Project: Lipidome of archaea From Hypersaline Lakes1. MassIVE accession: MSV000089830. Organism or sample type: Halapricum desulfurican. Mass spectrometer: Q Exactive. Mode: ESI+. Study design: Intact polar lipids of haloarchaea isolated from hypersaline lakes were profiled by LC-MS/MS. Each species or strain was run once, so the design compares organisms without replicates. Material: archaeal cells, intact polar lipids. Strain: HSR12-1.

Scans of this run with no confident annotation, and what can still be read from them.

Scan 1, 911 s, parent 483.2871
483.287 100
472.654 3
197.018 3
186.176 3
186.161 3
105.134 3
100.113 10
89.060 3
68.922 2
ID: By mass alone: 100.113 C6H14N+, 89.060 C4H9O2+. Possible markers: 89.060 (polyethylene glycol unit).

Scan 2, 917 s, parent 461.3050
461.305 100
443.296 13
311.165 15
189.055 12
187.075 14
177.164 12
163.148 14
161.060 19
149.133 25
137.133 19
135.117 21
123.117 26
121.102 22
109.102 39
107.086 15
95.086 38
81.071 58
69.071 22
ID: Ion formula probably C31H41O3+. Another ion of the same compound would help confirm this. Estimated probability 0.87.
Fragment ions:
69.071 = C5H9+
81.071 = C6H9+
95.086 = C7H11+
107.086 = C8H11+
109.102 = C8H13+
121.102 = C9H13+
123.117 = C9H15+
135.117 = C10H15+
137.133 = C10H17+
149.133 = C11H17+
161.060 = C10H9O2+
163.148 = C12H19+
177.164 = C13H21+
187.075 = C12H11O2+
189.055 = C11H9O3+
311.165 = C20H23O3+
443.296 = C31H39O2+
461.305 = C31H41O3+ (precursor)

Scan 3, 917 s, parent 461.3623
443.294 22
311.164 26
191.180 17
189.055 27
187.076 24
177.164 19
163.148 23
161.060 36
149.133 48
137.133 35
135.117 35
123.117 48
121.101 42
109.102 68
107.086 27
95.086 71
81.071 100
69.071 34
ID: Ion formula probably C29H49O4+. Estimated probability 0.55.
Fragment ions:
69.071 = C5H9+
81.071 = C6H9+
95.086 = C7H11+
107.086 = C8H11+
109.102 = C8H13+
121.101 = C9H13+
123.117 = C9H15+
135.117 = C10H15+
137.133 = C10H17+
149.133 = C11H17+
161.060 = C10H9O2+
163.148 = C12H19+
177.164 = C13H21+
187.076 = C12H11O2+
189.055 = C11H9O3+
191.180 = C14H23+
